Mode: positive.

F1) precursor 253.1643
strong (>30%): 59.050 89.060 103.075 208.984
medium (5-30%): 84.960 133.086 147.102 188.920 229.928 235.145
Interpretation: [M+H]+ of C11H24O6, probably 2,5,8,11,14-Pentaoxahexadecan-16-ol, COCCOCCOCCOCCOCCO. Class: Organooxygen compounds. Retention 2.2 min.
Possible structures for C11H24O6 [M+H]+ (probability): 2,5,8,11,14-Pentaoxahexadecan-16-ol, COCCOCCOCCOCCOCCO 90%; none of these 10%
Peaks: 59.050 = C3H7O+; 89.060 = C4H9O2+; 103.075 = C5H11O2+ (*CCOCCOC); 133.086 = C6H13O3+; 147.102 = C7H15O3+ (*CCOCCOCCOC)

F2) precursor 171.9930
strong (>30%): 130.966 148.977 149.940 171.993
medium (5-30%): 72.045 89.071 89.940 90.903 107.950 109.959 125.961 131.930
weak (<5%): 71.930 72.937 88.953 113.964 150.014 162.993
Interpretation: Likely inorganic or metal-containing ion. Retention 2.1 min.

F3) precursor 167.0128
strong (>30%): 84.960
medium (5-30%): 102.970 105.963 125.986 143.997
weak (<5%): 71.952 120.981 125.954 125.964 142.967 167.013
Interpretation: Likely inorganic or metal-containing ion. Retention 2.1 min.

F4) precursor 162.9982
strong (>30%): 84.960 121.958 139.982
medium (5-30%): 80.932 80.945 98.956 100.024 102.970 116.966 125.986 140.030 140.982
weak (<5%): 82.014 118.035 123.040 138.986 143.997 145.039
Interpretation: Likely inorganic or metal-containing ion. Retention 2.1 min.

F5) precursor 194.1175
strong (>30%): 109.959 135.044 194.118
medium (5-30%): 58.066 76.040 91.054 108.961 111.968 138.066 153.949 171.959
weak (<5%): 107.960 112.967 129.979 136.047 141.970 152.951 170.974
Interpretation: Likely formula C11H15NO2 ([M+H]+, ion C11H16NO2+). Retention 2.1 min.

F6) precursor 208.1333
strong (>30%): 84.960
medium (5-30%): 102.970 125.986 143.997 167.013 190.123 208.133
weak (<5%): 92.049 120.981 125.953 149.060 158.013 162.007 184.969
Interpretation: Tentative composition C12H18NO2+. Another ion of the same compound would help confirm this. Much of the strong signal is not assigned to this ion. Retention 2.2 min.

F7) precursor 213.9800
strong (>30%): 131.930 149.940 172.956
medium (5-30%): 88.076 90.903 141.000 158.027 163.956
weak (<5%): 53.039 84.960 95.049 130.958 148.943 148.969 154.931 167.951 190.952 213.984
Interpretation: Likely inorganic or metal-containing ion. Retention 2.2 min.

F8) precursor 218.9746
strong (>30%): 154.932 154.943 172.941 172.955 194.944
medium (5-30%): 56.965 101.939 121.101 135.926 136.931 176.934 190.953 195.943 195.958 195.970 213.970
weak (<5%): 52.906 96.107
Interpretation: Likely inorganic or metal-containing ion. Retention 2.2 min.

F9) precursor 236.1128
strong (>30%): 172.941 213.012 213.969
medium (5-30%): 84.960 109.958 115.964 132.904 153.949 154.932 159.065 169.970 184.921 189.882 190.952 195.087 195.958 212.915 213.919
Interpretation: Composition C9H18NO6+; not identified further. A better scan would help confirm this. Much of the strong signal is not assigned to this ion. Retention 2.1 min.

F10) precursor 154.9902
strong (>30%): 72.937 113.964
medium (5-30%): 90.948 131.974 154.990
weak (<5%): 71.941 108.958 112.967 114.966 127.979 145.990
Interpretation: Likely inorganic or metal-containing ion. Retention 2.1 min.

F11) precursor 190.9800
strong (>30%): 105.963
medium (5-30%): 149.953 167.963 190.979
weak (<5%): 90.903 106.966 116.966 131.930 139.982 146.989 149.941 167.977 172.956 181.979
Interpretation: Likely inorganic or metal-containing ion. Retention 2.1 min.

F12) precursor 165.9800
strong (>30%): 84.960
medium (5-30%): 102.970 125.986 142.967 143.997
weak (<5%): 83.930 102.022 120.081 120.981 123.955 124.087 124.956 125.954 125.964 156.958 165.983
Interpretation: Likely inorganic or metal-containing ion. Retention 2.2 min.

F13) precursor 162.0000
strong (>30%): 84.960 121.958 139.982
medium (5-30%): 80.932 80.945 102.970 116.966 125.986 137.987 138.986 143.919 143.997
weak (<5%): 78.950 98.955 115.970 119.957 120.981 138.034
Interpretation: Likely inorganic or metal-containing ion. Retention 2.2 min.

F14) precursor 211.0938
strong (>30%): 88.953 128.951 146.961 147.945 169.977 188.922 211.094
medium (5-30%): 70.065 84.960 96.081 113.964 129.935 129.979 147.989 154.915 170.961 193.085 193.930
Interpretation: Likely inorganic or metal-containing ion. Retention 2.1 min.

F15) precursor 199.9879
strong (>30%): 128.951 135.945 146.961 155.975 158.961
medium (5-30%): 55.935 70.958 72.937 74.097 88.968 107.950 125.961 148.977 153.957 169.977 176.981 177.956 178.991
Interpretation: Likely inorganic or metal-containing ion. Retention 2.1 min.

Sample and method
Organism or sample type: Mus musculus
Instrument: Q Exactive
Study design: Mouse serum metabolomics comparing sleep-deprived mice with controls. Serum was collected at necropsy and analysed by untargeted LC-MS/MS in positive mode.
This injection: health: healthy; method: C18 reverse phase, positive mode, Q Exactive; treatment: control (no sleep deprivation); extract: methanol-water (4:1); material: serum; strain: C57BL/6N
Study: ONR Primary - plasma
